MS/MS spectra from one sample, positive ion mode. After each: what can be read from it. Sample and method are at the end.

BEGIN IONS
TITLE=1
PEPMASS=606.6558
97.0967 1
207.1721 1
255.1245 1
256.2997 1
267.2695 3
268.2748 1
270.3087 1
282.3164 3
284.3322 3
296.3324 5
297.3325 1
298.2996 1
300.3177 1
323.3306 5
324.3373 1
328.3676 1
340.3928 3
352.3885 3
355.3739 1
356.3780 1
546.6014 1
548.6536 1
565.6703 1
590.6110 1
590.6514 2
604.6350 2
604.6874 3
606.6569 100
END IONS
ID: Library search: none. Formula candidates: C41H84NO+ 0.44. Elutes at 12.0 min.

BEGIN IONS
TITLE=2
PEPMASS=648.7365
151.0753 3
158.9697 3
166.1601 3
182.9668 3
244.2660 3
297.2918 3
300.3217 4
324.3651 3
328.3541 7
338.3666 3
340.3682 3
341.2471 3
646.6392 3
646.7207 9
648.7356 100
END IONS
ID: Ion formula probably C45H94N+. Elutes at 12.0 min.

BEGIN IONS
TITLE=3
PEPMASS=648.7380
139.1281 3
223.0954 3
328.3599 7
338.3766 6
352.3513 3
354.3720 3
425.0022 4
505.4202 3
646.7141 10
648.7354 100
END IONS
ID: Ion formula probably C45H94N+. This scan alone may not settle the call. Elutes at 12.1 min.

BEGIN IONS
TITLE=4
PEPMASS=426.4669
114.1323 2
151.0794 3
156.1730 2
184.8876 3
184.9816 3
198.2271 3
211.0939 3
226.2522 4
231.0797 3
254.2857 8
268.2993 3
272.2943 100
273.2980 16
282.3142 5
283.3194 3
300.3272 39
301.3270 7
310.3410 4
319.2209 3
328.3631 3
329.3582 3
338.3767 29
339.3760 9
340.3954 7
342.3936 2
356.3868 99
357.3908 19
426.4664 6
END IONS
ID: Composition C28H60NO+; not identified further. This scan alone may not settle the call. Elutes at 12.1 min.

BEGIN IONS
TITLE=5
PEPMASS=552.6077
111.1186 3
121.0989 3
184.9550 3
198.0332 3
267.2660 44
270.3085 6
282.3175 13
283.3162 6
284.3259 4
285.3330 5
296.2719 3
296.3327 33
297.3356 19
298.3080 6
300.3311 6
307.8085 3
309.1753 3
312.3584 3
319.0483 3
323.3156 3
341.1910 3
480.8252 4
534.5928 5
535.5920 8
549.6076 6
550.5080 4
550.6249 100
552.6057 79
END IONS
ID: Ion formula probably C37H78NO+. This scan alone may not settle the call. Elutes at 12.1 min.

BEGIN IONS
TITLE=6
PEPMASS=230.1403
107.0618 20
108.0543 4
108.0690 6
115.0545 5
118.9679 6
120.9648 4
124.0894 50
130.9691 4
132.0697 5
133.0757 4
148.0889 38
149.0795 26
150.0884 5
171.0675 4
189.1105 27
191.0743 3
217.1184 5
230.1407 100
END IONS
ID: Ion formula probably C12H16N5+. This scan alone may not settle the call. Much of the strong signal is not assigned to this ion. Elutes at 12.3 min.

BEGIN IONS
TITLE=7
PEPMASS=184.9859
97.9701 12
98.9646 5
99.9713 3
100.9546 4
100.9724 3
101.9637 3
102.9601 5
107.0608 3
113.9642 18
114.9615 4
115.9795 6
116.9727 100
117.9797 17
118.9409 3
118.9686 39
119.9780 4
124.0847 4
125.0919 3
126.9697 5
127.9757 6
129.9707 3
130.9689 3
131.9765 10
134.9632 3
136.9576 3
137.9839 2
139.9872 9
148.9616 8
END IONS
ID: Likely inorganic or metal-containing ion. (p = 0.80). Elutes at 12.4 min.

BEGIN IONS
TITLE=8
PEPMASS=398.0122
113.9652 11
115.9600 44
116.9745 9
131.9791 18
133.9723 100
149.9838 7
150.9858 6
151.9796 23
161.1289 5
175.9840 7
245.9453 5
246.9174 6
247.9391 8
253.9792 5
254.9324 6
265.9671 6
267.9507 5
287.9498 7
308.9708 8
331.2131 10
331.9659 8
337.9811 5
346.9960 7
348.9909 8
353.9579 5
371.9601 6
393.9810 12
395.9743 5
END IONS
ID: Likely inorganic or metal-containing ion. (p = 0.65). Elutes at 12.9 min.

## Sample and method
Acquired on: maXis
Run type: blank
Method: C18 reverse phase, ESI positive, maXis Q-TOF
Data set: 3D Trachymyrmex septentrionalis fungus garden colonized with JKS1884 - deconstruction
